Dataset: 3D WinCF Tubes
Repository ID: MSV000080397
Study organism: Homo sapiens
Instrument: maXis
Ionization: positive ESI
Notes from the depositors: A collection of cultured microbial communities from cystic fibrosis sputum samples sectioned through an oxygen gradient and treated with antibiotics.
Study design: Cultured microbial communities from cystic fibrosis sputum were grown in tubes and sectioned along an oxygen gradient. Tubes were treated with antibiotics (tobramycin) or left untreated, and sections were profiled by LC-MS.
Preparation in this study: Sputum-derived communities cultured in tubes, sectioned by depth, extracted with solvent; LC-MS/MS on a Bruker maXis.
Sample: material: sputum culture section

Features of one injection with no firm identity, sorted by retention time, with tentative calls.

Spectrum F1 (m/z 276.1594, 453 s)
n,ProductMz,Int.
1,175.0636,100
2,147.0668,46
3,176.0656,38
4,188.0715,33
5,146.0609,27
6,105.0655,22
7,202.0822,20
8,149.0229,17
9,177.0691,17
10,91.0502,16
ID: Likely formula C16H21NO3 ([M+H]+, ion C16H22NO3+).

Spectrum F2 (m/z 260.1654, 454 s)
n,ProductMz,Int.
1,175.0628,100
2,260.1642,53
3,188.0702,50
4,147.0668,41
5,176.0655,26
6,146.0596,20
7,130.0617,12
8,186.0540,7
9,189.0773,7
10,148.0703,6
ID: Likely formula C16H21NO2 ([M+H]+, ion C16H22NO2+). Confidence 0.75.
Assigned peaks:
  260.1642 C16H22NO2+ precursor
  188.0702 C11H10NO2+
  146.0596 C9H8NO+
Ranked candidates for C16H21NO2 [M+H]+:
  2-heptyl-3-hydroxy-4(1H)-Quinolone, CCCCCCCc1nc2ccccc2c(O)c1O (18%)
  something else (82%)

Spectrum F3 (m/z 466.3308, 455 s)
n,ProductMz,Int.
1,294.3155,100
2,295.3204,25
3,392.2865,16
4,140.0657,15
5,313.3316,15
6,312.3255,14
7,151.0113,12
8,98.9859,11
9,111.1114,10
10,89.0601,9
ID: Probably LPE O-18:1, C23H48NO6P, as [M+H]+. Confidence 0.73.
Assigned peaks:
  312.3255 C20H42NO+
  294.3155 C20H40N+

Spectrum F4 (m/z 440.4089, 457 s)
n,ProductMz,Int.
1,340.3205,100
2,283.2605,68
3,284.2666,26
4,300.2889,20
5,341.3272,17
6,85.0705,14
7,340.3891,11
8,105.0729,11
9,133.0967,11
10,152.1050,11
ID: Likely formula C27H53NO3 ([M+H]+, ion C27H54NO3+). A better scan would help confirm this. Confidence 0.91.
Assigned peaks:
  340.3205 C21H42NO2+
  300.2889 C18H38NO2+
  283.2605 C18H35O2+
  152.1050 C9H14NO+
Ranked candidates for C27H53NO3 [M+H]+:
  CCCCCCCCCCCCCCCC(=O)OCCN1C(C)(C)CC(O)CC1(C)C (in silico) (18%)
  something else (82%)

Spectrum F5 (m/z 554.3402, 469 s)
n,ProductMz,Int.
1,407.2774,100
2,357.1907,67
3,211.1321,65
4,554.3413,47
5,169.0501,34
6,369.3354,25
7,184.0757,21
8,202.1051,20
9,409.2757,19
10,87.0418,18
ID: Ion formula probably C26H53NO9P+. A better scan would help confirm this. Confidence 0.62.
Assigned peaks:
  554.3413 C26H53NO9P+ precursor
  407.2774 C24H39O5+
  369.3354 C23H45O3+
  211.1321 C12H19O3+
  202.1051 C9H16NO4+
  169.0501 C8H9O4+

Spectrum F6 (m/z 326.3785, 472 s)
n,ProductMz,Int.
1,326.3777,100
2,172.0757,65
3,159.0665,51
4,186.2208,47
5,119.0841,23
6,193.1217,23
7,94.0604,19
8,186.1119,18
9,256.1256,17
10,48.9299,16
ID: Ion formula probably C22H48N+. Some main peaks are unassigned, so the spectrum may be mixed.

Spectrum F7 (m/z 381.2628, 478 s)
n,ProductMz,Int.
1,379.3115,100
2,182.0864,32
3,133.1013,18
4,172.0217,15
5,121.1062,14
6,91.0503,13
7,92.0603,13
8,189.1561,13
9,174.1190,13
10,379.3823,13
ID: Ion formula probably C22H37O5+. Some main peaks are unassigned, so the spectrum may be mixed.

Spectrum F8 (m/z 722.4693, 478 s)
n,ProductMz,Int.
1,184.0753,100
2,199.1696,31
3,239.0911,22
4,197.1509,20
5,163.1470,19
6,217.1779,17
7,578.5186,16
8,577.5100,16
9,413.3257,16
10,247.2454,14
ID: No confident match or formula.

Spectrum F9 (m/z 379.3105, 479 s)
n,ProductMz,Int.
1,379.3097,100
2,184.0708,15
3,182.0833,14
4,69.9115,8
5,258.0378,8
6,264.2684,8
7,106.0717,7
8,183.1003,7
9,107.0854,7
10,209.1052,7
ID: Small ions: 107.0854 C8H11+.

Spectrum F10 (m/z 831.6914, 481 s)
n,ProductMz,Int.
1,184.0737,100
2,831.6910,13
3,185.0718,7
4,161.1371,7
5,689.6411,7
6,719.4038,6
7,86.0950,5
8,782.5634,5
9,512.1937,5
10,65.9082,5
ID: Ion formula probably C47H96N2O7P+. Confidence 0.74.
Assigned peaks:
  831.6910 C47H96N2O7P+ precursor
  86.0950 C5H12N+

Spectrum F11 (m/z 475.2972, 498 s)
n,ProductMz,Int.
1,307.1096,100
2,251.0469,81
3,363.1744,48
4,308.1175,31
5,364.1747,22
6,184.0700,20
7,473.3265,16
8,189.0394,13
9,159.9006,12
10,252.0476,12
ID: Ion formula probably C28H44O4P+. Confidence 0.59.
Assigned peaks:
  307.1096 C16H20O4P+
Ranked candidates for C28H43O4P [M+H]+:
  CC(C)(C)CC(C)(C)c1ccc(OP(=O)(O)Oc2ccc(C(C)(C)CC(C)(C)C)cc2)cc1 (20%)
  bis(2,4-ditert-butylphenyl) hydrogen phosphate, CC(C)(C)c1ccc(OP(=O)(O)Oc2ccc(C(C)(C)C)cc2C(C)(C)C)c(C(C)(C)C)c1 (7%)
  something else (73%)

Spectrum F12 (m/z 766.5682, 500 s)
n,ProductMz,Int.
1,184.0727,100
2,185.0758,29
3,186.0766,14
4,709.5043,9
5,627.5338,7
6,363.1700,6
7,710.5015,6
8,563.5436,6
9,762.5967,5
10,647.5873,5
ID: Ion formula probably C44H81NO7P+. Confidence 0.57.
Assigned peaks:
  627.5338 C41H71O4+

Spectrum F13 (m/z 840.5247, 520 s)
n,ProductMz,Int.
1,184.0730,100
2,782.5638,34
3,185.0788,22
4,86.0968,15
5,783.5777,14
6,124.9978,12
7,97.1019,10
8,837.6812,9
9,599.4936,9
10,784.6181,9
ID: Small ions: 97.1019 C7H13+, 86.0968 C5H12N+.

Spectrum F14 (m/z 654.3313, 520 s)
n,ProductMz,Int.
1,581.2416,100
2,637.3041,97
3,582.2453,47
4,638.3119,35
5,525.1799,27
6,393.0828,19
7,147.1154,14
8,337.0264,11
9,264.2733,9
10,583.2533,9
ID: Ion formula probably C33H54NO8P2+. The call may need more than this one scan. Confidence 0.65.
Assigned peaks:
  637.3041 C33H51O8P2+
  583.2533 C29H45O8P2+
  581.2416 C29H43O8P2+
  525.1799 C25H35O8P2+
  393.0828 C15H23O8P2+
  147.1154 C11H15+
Ranked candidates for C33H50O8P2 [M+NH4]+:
  CC(C)(C)c1ccc(OP2(=O)OCC3(CO2)COP(=O)(Oc2ccc(C(C)(C)C)cc2C(C)(C)C)OC3)c(C(C)(C)C)c1 (30%)
  something else (70%)

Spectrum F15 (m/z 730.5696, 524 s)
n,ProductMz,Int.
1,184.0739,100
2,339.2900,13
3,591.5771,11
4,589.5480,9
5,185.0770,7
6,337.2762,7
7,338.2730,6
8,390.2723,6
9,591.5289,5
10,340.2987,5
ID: Ion formula probably C41H81NO7P+. Confidence 0.74.
Assigned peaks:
  390.2723 C20H41NO4P+
  340.2987 C24H38N+
  339.2900 C21H39O3+

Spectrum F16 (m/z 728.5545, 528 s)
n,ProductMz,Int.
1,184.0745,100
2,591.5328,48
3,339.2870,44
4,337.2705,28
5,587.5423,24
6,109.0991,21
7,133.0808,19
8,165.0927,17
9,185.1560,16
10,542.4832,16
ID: Ion formula probably C41H79NO7P+. A better scan would help confirm this. Confidence 0.71.
Assigned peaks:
  591.5328 C38H71O4+
  587.5423 C39H71O3+
  339.2870 C21H39O3+
  337.2705 C21H37O3+

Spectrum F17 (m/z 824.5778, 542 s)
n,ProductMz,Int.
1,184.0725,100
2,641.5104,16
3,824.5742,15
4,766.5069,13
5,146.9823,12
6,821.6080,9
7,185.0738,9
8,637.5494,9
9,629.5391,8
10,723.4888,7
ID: Probably PC 38:5;O, C46H82NO9P, as [M+H]+. Confidence 0.74.
Assigned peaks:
  824.5742 C46H83NO9P+ precursor
  723.4888 C41H72O8P+
  146.9823 C4H4O4P+

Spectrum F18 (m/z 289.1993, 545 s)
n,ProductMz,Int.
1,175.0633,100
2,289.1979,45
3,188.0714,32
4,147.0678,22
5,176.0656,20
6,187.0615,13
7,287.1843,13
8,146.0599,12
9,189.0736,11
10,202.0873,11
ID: No confident match or formula.

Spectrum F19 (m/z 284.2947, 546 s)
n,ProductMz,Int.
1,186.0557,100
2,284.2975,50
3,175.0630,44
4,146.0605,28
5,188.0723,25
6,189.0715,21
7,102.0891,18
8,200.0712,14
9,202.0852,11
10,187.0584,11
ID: Ion formula probably C18H38NO+. Some main peaks are unassigned, so the spectrum may be mixed.

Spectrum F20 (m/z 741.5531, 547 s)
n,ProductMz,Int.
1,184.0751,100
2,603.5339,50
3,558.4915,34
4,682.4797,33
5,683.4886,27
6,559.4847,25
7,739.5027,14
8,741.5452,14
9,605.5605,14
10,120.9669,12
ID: Ion formula probably C41H78N2O7P+.
Assigned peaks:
  741.5452 C41H78N2O7P+ precursor
  682.4797 C38H69NO7P+
  120.9669 C2H2O4P+

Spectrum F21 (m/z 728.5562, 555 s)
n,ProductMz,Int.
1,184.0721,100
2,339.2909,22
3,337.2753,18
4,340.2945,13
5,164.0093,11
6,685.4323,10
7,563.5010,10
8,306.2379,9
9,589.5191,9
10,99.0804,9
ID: Ion formula probably C41H79NO7P+.
Assigned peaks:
  589.5191 C38H69O4+
  563.5010 C36H67O4+
  164.0093 C4H7NO4P+
  99.0804 C6H11O+

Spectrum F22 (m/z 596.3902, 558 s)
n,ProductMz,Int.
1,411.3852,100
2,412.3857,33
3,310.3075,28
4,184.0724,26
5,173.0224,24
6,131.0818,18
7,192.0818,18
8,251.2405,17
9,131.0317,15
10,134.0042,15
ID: Ion formula probably C29H59NO9P+. Confidence 0.54.
Assigned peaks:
  411.3852 C26H51O3+
  310.3075 C20H40NO+
  192.0818 C14H10N+

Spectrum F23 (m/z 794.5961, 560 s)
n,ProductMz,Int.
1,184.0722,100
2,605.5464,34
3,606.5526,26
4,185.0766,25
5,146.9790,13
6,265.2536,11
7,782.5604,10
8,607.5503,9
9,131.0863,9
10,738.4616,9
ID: Ion formula probably C42H85NO10P+. A better scan would help confirm this. Confidence 0.63.
Assigned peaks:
  606.5526 C35H77NO4P+
  605.5464 C39H73O4+
  265.2536 C18H33O+
  131.0863 C10H11+

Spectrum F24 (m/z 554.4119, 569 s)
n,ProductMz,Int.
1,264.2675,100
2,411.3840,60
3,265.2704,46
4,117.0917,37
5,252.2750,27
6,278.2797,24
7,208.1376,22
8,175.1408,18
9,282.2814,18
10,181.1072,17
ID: Small ions: 117.0917 C6H13O2+.

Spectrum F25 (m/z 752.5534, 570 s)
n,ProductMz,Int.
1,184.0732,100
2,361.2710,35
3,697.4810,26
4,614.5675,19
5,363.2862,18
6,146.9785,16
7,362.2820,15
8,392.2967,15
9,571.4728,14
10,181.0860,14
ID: Ion formula probably C43H79NO7P+. A better scan would help confirm this. Confidence 0.78.
Assigned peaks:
  363.2862 C23H39O3+
  361.2710 C23H37O3+
  181.0860 C10H13O3+

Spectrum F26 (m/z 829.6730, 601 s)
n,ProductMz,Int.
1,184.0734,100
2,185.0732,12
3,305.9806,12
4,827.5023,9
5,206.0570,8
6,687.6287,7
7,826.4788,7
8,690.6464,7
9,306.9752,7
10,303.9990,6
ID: Ion formula probably C47H94N2O7P+. A better scan would help confirm this. Confidence 0.73.
Assigned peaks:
  690.6464 C41H89NO4P+
  206.0570 C7H13NO4P+

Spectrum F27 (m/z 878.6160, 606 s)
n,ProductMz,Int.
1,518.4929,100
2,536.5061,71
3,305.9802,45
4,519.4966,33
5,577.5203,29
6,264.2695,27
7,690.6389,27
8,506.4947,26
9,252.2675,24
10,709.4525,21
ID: No confident match or formula.

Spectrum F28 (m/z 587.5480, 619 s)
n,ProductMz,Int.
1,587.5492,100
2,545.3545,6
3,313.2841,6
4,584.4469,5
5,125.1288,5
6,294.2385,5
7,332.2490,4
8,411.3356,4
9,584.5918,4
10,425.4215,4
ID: Composition C36H72N2NaO2+; not identified further. This ion alone may not settle the call.

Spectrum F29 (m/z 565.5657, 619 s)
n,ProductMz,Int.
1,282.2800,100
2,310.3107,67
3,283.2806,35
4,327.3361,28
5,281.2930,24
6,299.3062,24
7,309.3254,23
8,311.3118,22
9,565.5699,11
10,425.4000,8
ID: Ion formula probably C36H73N2O2+. Confidence 0.57.
Assigned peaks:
  565.5699 C36H73N2O2+ precursor
  327.3361 C20H43N2O+
  310.3107 C20H40NO+
  309.3254 C20H41N2+
  299.3062 C18H39N2O+
  282.2800 C18H36NO+
  281.2930 C18H37N2+
Ranked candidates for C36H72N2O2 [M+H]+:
  N-[2-(hexadecanoylamino)ethyl]octadecanamide, CCCCCCCCCCCCCCCCCC(=O)NCCNC(=O)CCCCCCCCCCCCCCC (20%)
  N-[4-(hexadecanoylamino)butyl]hexadecanamide, CCCCCCCCCCCCCCCC(=O)NCCCCNC(=O)CCCCCCCCCCCCCCC (10%)
  something else (70%)

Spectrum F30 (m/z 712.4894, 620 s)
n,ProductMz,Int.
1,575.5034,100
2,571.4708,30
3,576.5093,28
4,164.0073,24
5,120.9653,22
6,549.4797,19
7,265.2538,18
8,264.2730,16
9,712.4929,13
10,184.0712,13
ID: Ion formula probably C39H71NO8P+. A better scan would help confirm this. Confidence 0.68.
Assigned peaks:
  712.4929 C39H71NO8P+ precursor
  575.5034 C37H67O4+
  571.4708 C37H63O4+
  265.2538 C18H33O+
